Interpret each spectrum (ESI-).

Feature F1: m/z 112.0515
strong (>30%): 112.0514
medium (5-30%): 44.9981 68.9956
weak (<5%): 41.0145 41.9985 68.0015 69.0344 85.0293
C4H6N3O-; most likely C4H7N3O as [M-H]-. No structure assigned. Retention time: 0.3 min. Energy setting: 35.

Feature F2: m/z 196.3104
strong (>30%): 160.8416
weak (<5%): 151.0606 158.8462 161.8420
Likely inorganic or metal-containing ion. This scan alone may not settle the call. Retention time: 0.2 min. Energy setting: 35.

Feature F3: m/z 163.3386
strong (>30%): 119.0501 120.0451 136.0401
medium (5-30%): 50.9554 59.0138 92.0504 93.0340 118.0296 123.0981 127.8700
No confident match or formula. Retention time: 0.3 min. Energy setting: 35.

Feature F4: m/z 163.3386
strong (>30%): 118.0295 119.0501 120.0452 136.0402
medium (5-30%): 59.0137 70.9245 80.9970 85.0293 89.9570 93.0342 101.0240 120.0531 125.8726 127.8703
Not annotated. Retention time: 0.3 min. Energy setting: 35.

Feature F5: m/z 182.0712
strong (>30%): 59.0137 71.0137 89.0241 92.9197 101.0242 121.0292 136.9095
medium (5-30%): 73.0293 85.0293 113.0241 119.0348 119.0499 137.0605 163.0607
By mass alone: 137.0605 C8H9O2-, 113.0241 C5H5O3-, 73.0293 C3H5O2-, 59.0137 C2H3O2-. Retention time: 0.2 min. Energy setting: 35.

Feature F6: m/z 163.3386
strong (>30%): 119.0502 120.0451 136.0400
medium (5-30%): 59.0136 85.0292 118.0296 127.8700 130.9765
No confident match or formula. Retention time: 0.2 min. Energy setting: 35.

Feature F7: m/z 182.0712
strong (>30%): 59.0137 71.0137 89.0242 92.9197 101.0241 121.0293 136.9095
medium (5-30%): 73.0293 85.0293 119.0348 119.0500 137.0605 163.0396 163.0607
By mass alone: 137.0605 C8H9O2-, 73.0293 C3H5O2-, 59.0137 C2H3O2-. Retention time: 0.3 min. Energy setting: 35.

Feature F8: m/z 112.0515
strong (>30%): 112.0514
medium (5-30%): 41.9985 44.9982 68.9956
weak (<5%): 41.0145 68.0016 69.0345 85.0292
C4H6N3O-; most likely C4H7N3O as [M-H]-. No structure assigned. Retention time: 0.3 min. Energy setting: 35.

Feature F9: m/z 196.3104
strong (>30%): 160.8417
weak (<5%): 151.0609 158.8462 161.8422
Likely inorganic or metal-containing ion. Retention time: 0.3 min. Energy setting: 35.

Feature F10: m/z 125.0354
strong (>30%): 41.0145 41.9985 [CNO- (C4H5NO lost)]
medium (5-30%): 55.0301 [C2H3N2- (C3H2O2 lost)] 98.0357
weak (<5%): 82.0296 83.0135
C5H5N2O2-; most likely C5H6N2O2 as [M-H]-. No structure assigned. The spectrum may be mixed. Retention time: 0.3 min. Energy setting: 35.

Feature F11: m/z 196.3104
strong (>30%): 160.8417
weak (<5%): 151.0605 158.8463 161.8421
Likely inorganic or metal-containing ion. This scan alone may not settle the call. Retention time: 0.3 min. Energy setting: 35.

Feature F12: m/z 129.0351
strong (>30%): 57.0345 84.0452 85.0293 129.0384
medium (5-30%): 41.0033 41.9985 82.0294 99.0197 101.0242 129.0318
No confident match or formula. Retention time: 0.3 min. Energy setting: 35.

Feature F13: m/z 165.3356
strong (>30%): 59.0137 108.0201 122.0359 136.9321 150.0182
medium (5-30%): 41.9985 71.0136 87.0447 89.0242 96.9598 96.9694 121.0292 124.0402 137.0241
Unknown. Retention time: 0.3 min. Energy setting: 35.

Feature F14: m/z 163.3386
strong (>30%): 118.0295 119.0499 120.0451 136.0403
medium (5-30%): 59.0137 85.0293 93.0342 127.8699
No confident match or formula. Retention time: 0.3 min. Energy setting: 35.

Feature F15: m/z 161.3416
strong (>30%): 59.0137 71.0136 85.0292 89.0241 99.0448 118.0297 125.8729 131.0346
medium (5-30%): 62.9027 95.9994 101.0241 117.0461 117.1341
No annotation. Retention time: 0.3 min. Energy setting: 35.

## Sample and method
Acquired on: Thermo Orbitrap Exploris 480
Study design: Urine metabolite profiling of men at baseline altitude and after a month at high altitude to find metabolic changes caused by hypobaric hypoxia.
Run type: pooled QC
Sample: material: Urine; chromatography: Reversed phase; ACQUITY UPLC HSS C18 (100 x 2.1mm,1.8um)
Title: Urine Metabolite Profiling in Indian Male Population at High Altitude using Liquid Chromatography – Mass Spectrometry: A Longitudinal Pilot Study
